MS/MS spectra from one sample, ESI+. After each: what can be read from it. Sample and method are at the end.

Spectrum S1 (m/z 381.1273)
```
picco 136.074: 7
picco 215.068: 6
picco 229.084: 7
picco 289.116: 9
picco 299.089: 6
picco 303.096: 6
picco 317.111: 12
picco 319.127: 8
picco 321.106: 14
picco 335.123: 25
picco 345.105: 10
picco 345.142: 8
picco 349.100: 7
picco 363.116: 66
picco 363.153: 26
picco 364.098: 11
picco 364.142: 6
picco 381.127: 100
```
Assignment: Likely metal adduct ion. (p = 0.64). Observed at 1.9 min.

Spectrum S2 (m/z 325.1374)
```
picco 218.115: 5 "C13H16NO2+"
picco 220.095: 5 "C12H14NO3+"
picco 247.105: 7 "C13H15N2O3+"
picco 248.089: 4 "C13H14NO4+"
picco 261.123: 5
picco 262.105: 10 "C14H16NO4+"
picco 263.137: 5 "C14H19N2O3+"
picco 265.117: 6 "C13H17N2O4+"
picco 279.132: 15 "C14H19N2O4+"
picco 280.115: 5 "C14H18NO5+"
picco 289.118: 7
picco 290.100: 6 "C15H16NO5+"
picco 293.111: 9 "C14H17N2O5+"
picco 307.091: 6
picco 307.128: 37
picco 307.161: 6
picco 308.110: 13 "C15H18NO6+"
picco 325.137: 100 "C15H21N2O6+ (precursor)"
```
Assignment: The ion is C15H21N2O6+. (p = 0.99). Observed at 2.2 min.

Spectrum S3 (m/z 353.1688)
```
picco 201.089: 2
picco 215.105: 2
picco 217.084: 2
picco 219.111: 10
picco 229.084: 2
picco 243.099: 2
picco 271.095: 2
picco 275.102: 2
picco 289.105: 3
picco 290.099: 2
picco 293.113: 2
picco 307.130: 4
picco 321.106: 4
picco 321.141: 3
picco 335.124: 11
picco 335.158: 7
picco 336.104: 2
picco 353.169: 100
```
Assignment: Precursor loses H2O to 335.158. No formula scored well. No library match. Observed at 2.5 min.

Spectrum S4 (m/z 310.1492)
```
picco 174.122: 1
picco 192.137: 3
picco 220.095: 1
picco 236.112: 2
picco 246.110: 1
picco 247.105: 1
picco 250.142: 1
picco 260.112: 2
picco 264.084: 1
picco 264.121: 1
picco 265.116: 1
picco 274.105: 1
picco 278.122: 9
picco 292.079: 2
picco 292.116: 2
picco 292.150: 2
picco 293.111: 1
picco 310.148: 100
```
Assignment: Likely metal adduct ion. (p = 0.56). Observed at 1.7 min.

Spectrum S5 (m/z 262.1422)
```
picco 120.080: 1 "C8H10N+"
picco 146.095: 1 "C10H12N+"
picco 152.069: 1 "C8H10NO2+"
picco 188.090: 1
picco 192.100: 1 "C11H14NO2+"
picco 200.141: 1 "C14H18N+"
picco 202.084: 1 "C12H12NO2+"
picco 202.121: 1 "C13H16NO+"
picco 204.100: 1 "C12H14NO2+"
picco 216.100: 2 "C13H14NO2+"
picco 216.136: 1 "C14H18NO+"
picco 218.115: 1 "C13H16NO2+"
picco 226.157: 1
picco 234.110: 1 "C13H16NO3+"
picco 244.094: 2
picco 244.115: 3
picco 244.132: 5 "C15H18NO2+"
picco 262.141: 100 "C15H20NO3+ (precursor)"
```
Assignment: Likely formula C15H19NO3 ([M+H]+, ion C15H20NO3+). (p = 0.75). Observed at 1.6 min.
Candidates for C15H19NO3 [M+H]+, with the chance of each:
- CC1=C2C3OC(=O)C(C)C3CCC2(C)C=CC1=NO: 0.15
- other: 0.85

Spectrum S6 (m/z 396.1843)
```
picco 125.059: 18 "C7H9O2+"
picco 126.054: 37 "C6H8NO2+"
picco 138.054: 22 "C7H8NO2+"
picco 140.069: 27 "C7H10NO2+"
picco 141.054: 19 "C7H9O3+"
picco 158.080: 29 "C7H12NO3+"
picco 168.064: 12 "C8H10NO3+"
picco 170.091: 22
picco 182.080: 67 "C9H12NO3+"
picco 187.106: 25
picco 200.090: 100 "C9H14NO4+"
picco 218.100: 48 "C9H16NO5+"
picco 332.108: 20 "C14H20O9+•"
picco 350.118: 23 "C14H22O10+•"
picco 360.103: 33
picco 378.116: 49
picco 378.161: 23
picco 379.145: 20
```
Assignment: Likely formula C16H29NO10 ([M+H]+, ion C16H30NO10+). (p = 0.83). Observed at 2.2 min.

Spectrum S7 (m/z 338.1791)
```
picco 128.070: 4 "C6H10NO2+"
picco 130.085: 7 "C6H12NO2+"
picco 136.075: 7 "C8H10NO+"
picco 142.085: 10 "C7H12NO2+"
picco 144.101: 3
picco 146.080: 18 "C6H12NO3+"
picco 160.096: 100 "C7H14NO3+"
picco 174.111: 3
picco 235.142: 4
picco 288.143: 4 "C13H22NO6+"
picco 293.111: 3
picco 306.152: 41 "C13H24NO7+"
picco 320.074: 3
picco 320.125: 5
picco 320.149: 3
picco 320.167: 4
picco 321.107: 5
picco 338.177: 38 "C14H28NO8+ (precursor)"
```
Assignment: The ion is C14H28NO8+. This scan alone may not settle the call. (p = 0.95). Observed at 1.4 min.

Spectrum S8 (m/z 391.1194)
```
picco 138.054: 2
picco 148.024: 2
picco 148.030: 3
picco 148.037: 5
picco 148.044: 2
picco 148.050: 2
picco 149.022: 100 "C8H5O3+"
picco 167.032: 11 "C8H7O4+"
picco 201.071: 6 "C7H14NaO5+"
picco 215.087: 3
picco 345.142: 2
picco 359.092: 3
picco 373.100: 6
picco 373.137: 5
picco 391.117: 64 "C14H24NaO11+ (precursor)"
```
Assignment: Likely formula C14H24O11 ([M+Na]+, ion C14H24NaO11+). This ion alone may not settle the call. (p = 0.80). Observed at 1.6 min.

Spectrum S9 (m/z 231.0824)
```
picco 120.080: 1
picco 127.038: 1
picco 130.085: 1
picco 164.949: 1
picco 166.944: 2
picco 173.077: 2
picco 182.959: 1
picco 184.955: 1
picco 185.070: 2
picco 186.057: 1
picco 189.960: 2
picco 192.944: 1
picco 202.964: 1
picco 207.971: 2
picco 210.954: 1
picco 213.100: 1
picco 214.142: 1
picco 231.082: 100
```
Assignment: No formula scored well. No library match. Observed at 1.7 min.

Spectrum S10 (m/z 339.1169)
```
picco 232.095: 7 "C13H14NO3+"
picco 249.122: 6 "C13H17N2O3+"
picco 261.085: 5 "C13H13N2O4+"
picco 275.101: 13 "C14H15N2O4+"
picco 276.084: 8 "C14H14NO5+"
picco 277.116: 8 "C14H17N2O4+"
picco 279.095: 8 "C13H15N2O5+"
picco 280.079: 5 "C13H14NO6+"
picco 293.111: 18 "C14H17N2O5+"
picco 293.148: 6
picco 294.094: 6 "C14H16NO6+"
picco 295.127: 5 "C14H19N2O5+"
picco 303.096: 6 "C15H15N2O5+"
picco 304.079: 6 "C15H14NO6+"
picco 321.106: 53 "C15H17N2O6+"
picco 321.141: 25
picco 322.090: 9 "C15H16NO7+"
picco 339.117: 100 "C15H19N2O7+ (precursor)"
```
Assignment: Likely formula C15H18N2O7 ([M+H]+, ion C15H19N2O7+). (p = 0.86). Observed at 1.5 min.

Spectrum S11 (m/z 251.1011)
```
picco 146.059: 100 "C9H8NO+"
picco 148.036: 5
picco 151.085: 6 "C8H11N2O+"
picco 173.069: 3
picco 177.101: 3
picco 188.069: 3
picco 189.100: 4
picco 189.137: 12
picco 190.085: 4 "C11H12NO2+"
picco 191.080: 7 "C10H11N2O2+"
picco 201.101: 5
picco 205.095: 5 "C11H13N2O2+"
picco 205.131: 5
picco 207.111: 4
picco 219.110: 6
picco 233.090: 29 "C12H13N2O3+"
picco 233.126: 25
picco 251.100: 84 "C12H15N2O4+ (precursor)"
```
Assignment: The ion is C12H15N2O4+. This scan alone may not settle the call. (p = 0.96). Observed at 1.8 min.

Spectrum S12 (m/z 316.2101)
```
picco 123.116: 4 "C9H15+"
picco 157.096: 4
picco 159.064: 13 "C7H11O4+"
picco 175.074: 3
picco 176.090: 14 "C7H14NO4+"
picco 216.121: 66 "C10H18NO4+"
picco 224.090: 3
picco 229.152: 6
picco 235.094: 4
picco 242.137: 4 "C12H20NO4+"
picco 252.085: 3
picco 263.089: 3
picco 281.100: 7
picco 298.089: 4
picco 298.128: 6
picco 298.163: 5
picco 299.111: 5
picco 316.210: 100 "C16H30NO5+ (precursor)"
```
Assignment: Likely formula C16H29NO5 ([M+H]+, ion C16H30NO5+). (p = 0.87). Observed at 2.3 min.
Candidates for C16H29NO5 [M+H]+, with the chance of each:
- COC(=O)CCC(=O)OCCN1C(C)(C)CC(O)CC1(C)C: 0.13
- C=C(CC(=O)OC)OOCCN1C(C)(C)CC(O)CC1(C)C: 0.05
- other: 0.82

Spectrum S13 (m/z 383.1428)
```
picco 148.035: 12
picco 259.094: 11 "C15H15O4+"
picco 273.109: 12
picco 301.103: 12
picco 305.111: 10 "C15H17N2O5+"
picco 319.115: 17
picco 323.122: 15 "C15H19N2O6+"
picco 337.089: 11 "C16H17O8+"
picco 337.140: 13
picco 347.112: 12
picco 347.122: 14 "C17H19N2O6+"
picco 348.104: 11 "C17H18NO7+"
picco 351.116: 15 "C16H19N2O7+"
picco 365.095: 15
picco 365.131: 56 "C17H21N2O7+"
picco 365.172: 13
picco 366.112: 14
picco 383.143: 100 "C17H23N2O8+ (precursor)"
```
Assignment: Tentative composition C17H23N2O8+. (p = 0.84). Observed at 2.1 min.

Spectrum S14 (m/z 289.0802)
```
picco 184.074: 13 "C12H10NO+"
picco 209.069: 2
picco 212.126: 2
picco 215.105: 2
picco 227.080: 19 "C13H11N2O2+"
picco 228.064: 2
picco 229.059: 2
picco 243.099: 2
picco 243.111: 8
picco 245.090: 4 "C13H13N2O3+"
picco 245.126: 4
picco 245.163: 3
picco 261.122: 3
picco 271.069: 100 "C14H11N2O4+"
picco 271.104: 10
picco 271.143: 2
picco 272.126: 2
picco 289.079: 91 "C14H13N2O5+ (precursor)"
```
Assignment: Tentative composition C14H13N2O5+. (p = 0.89). Observed at 2.1 min.

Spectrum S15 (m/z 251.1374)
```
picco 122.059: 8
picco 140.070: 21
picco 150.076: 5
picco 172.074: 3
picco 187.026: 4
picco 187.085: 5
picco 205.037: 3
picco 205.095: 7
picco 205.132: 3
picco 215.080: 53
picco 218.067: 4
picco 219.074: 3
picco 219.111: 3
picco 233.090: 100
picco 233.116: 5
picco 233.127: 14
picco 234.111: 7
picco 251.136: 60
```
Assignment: Tentative composition C13H19N2O3+. Observed at 2.2 min.

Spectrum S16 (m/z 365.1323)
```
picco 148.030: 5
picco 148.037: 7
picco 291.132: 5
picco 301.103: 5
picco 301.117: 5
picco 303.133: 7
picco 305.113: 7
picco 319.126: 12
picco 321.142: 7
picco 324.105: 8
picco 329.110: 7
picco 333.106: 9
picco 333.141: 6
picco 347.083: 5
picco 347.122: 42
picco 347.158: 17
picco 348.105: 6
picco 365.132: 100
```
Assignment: Likely formula C17H20N2O7 ([M+H]+, ion C17H21N2O7+). Observed at 2.2 min.

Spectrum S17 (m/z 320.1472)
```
picco 206.047: 2
picco 230.152: 8 "C15H20NO+"
picco 246.110: 2 "C14H16NO3+"
picco 256.130: 3 "C16H18NO2+"
picco 258.147: 5 "C16H20NO2+"
picco 261.121: 2
picco 274.104: 2 "C15H16NO4+"
picco 275.135: 2
picco 276.157: 2 "C16H22NO3+"
picco 279.132: 3
picco 284.125: 5 "C17H18NO3+"
picco 285.094: 2
picco 302.099: 3
picco 302.117: 4
picco 302.136: 12 "C17H20NO4+"
picco 302.172: 3
picco 303.131: 3
picco 320.146: 100 "C17H22NO5+ (precursor)"
```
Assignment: Likely formula C17H21NO5 ([M+H]+, ion C17H22NO5+). (p = 0.82). Observed at 2.1 min.

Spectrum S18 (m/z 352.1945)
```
picco 125.070: 10
picco 128.106: 12 "C7H14NO+"
picco 132.101: 40 "C6H14NO2+"
picco 136.074: 12 "C8H10NO+"
picco 142.085: 21 "C7H12NO2+"
picco 155.080: 13
picco 156.101: 24 "C8H14NO2+"
picco 160.095: 48 "C7H14NO3+"
picco 167.080: 10
picco 174.111: 96 "C8H16NO3+"
picco 196.106: 8
picco 197.090: 15
picco 320.168: 66 "C14H26NO7+"
picco 334.086: 13
picco 334.137: 25
picco 334.162: 9
picco 335.120: 10
picco 352.193: 100 "C15H30NO8+ (precursor)"
```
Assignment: Tentative composition C15H30NO8+. (p = 0.52). Observed at 1.8 min.

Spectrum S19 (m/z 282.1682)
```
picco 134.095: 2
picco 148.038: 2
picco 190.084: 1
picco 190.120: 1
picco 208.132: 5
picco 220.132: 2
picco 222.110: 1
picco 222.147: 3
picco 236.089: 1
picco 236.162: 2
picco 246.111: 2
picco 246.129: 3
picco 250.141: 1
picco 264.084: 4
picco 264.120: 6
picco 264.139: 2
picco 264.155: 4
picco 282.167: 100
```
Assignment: Likely formula C15H23NO4 ([M+H]+, ion C15H24NO4+). Observed at 2.1 min.

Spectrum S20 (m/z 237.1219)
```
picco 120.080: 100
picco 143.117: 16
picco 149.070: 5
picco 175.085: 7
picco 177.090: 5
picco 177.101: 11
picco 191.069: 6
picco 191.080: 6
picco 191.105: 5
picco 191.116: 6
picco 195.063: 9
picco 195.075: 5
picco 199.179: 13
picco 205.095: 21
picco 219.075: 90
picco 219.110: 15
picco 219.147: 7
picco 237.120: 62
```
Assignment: Precursor loses H2O to 219.110, CH4O to 205.095, C2H4O2 to 177.101. Low-mass fragments fit 143.117 C7H15N2O+, 120.080 C8H10N+. Commonly read as 120.080 (phenylalanine immonium), though other structures fit. No formula scored well. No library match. Observed at 2.4 min.

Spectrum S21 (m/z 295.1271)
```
picco 120.080: 5 "C8H10N+"
picco 206.116: 6 "C12H16NO2+"
picco 215.079: 6 "C12H11N2O2+"
picco 217.095: 5 "C12H13N2O2+"
picco 220.955: 27
picco 231.111: 8 "C13H15N2O2+"
picco 233.090: 7 "C12H13N2O3+"
picco 235.106: 7 "C12H15N2O3+"
picco 249.121: 11 "C13H17N2O3+"
picco 250.105: 6 "C13H16NO4+"
picco 259.106: 5 "C14H15N2O3+"
picco 262.965: 32
picco 263.100: 10 "C13H15N2O4+"
picco 277.081: 7
picco 277.116: 32 "C14H17N2O4+"
picco 277.151: 9
picco 278.100: 8 "C14H16NO5+"
picco 295.126: 100 "C14H19N2O5+ (precursor)"
```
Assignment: Tentative composition C14H19N2O5+. This scan alone may not settle the call. (p = 0.84). Observed at 2.1 min.

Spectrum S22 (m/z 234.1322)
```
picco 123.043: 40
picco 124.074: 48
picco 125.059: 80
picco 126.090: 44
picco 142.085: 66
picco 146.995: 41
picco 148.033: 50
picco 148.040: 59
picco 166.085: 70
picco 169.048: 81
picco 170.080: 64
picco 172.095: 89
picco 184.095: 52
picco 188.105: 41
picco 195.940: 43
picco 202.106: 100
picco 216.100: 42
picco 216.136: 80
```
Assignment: Tentative composition C10H20NO5+. Observed at 1.5 min.

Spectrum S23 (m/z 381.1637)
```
picco 243.100: 6 "C15H15O3+"
picco 271.093: 8
picco 271.130: 5 "C17H19O3+"
picco 299.089: 5 "C17H15O5+"
picco 299.124: 5
picco 303.131: 5 "C16H19N2O4+"
picco 317.096: 11
picco 317.136: 6
picco 331.127: 6 "C17H19N2O5+"
picco 335.122: 9 "C16H19N2O6+"
picco 335.158: 5 "C17H23N2O5+"
picco 345.133: 5
picco 345.142: 5 "C18H21N2O5+"
picco 349.102: 8
picco 349.136: 11 "C17H21N2O6+"
picco 363.115: 25
picco 363.152: 29 "C18H23N2O6+"
picco 381.164: 100 "C18H25N2O7+ (precursor)"
```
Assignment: Likely formula C18H24N2O7 ([M+H]+, ion C18H25N2O7+). This scan alone may not settle the call. (p = 0.81). Observed at 2.5 min.

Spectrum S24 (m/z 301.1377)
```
picco 128.069: 10 "C6H10NO2+"
picco 148.023: 12 "C4H6NO5+"
picco 148.030: 11
picco 148.037: 26
picco 148.043: 13
picco 148.050: 13 "C9H8O2+•"
picco 203.116: 9 "C12H15N2O+"
picco 213.086: 9 "C9H13N2O4+"
picco 223.106: 8 "C11H15N2O3+"
picco 228.132: 9
picco 241.118: 8
picco 257.126: 14
picco 265.041: 8
picco 269.111: 10 "C12H17N2O5+"
picco 283.127: 21 "C13H19N2O5+"
picco 284.111: 8 "C13H18NO6+"
picco 286.114: 14 "C12H18N2O6+•"
picco 301.138: 100 "C13H21N2O6+ (precursor)"
```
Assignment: Tentative composition C13H21N2O6+. (p = 0.54). Observed at 1.6 min.
Candidates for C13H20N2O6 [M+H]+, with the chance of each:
- Actinobolin, CC(N)C(=O)NC1C(C)OC(=O)C2=C(O)CC(O)C(O)C21: 0.31
- other: 0.69

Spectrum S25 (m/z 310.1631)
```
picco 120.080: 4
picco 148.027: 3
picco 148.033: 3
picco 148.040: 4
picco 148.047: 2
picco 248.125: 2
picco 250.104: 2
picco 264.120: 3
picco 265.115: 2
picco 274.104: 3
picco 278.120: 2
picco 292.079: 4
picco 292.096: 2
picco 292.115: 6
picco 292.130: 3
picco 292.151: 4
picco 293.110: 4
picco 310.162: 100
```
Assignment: Tentative composition C16H24NO5+. Observed at 1.6 min.

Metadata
Listed for the study as a whole: Synechococcus, environmental samples
MS platform: Orbitrap Fusion
Preparation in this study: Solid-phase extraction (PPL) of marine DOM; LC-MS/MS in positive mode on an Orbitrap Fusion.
Sample metadata: method: positive mode MS2, Orbitrap Fusion; material: marine DOM (PPL extract)
Dataset: DOM Interlab-LCMS 2021 - lab20
Keywords: DOM, Inter-Lab study
